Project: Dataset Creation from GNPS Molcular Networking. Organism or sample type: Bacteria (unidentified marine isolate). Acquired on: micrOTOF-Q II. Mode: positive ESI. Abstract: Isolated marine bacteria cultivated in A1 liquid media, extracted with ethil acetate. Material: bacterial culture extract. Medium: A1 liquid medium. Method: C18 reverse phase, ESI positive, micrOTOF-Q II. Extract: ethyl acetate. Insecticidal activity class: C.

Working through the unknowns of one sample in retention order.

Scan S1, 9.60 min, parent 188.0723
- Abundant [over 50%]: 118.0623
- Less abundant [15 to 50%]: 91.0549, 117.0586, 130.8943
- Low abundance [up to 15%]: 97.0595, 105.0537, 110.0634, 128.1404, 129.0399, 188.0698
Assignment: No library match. Tentative formulas, best first: C8H11FNO3+ 0.91. Top candidate: [M+H]+ of C8H10FNO3.

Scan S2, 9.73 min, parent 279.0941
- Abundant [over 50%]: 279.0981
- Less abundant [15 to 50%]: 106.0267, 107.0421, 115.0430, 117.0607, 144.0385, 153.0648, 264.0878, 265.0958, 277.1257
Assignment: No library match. No formula scored well.

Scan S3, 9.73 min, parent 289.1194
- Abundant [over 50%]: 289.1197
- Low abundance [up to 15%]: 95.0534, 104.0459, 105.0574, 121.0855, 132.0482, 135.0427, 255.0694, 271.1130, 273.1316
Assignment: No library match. No formula scored well.

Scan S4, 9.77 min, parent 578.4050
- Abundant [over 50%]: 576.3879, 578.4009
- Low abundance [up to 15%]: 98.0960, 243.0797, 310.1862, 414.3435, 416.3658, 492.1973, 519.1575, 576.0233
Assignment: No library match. Tentative formulas, best first: C33H56NO7+ 0.38.

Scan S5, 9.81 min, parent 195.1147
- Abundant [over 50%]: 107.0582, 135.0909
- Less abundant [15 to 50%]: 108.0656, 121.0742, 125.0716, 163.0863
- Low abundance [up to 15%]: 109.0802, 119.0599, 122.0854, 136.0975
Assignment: Best ion formula, uncertain: C10H15N2O2+.
Peak assignments: 163.0863 = C9H11N2O+ (CH4O lost); 135.0909 = C8H11N2+ (C2H4O2 lost); 125.0716 = C6H9N2O+ (C4H6O lost); 121.0742 = C7H9N2+ (C3H6O2 lost); 119.0599 = C7H7N2+ (C3H8O2 lost); 107.0582 = C6H7N2+ (C4H8O2 lost)

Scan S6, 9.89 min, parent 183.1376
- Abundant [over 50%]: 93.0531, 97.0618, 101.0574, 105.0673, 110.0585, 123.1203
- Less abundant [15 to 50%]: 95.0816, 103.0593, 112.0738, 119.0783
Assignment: Best ion formula, uncertain: C11H19O2+. This spectrum alone may not be enough to confirm it. Much of the strong signal is not assigned to this ion.

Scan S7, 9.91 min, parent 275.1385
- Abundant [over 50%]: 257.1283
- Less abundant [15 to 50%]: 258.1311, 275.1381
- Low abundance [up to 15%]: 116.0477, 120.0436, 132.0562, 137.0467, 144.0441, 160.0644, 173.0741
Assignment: Best ion formula, uncertain: C15H19N2O3+.
Peak assignments: 275.1381 = C15H19N2O3+ precursor; 257.1283 = C15H17N2O2+ (H2O lost); 120.0436 = C7H6NO+; 116.0477 = C8H6N+

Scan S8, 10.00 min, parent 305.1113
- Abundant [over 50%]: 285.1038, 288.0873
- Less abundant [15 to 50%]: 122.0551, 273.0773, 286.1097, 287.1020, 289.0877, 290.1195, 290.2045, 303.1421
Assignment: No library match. No formula scored well. Precursor loses HF to 285.1038.
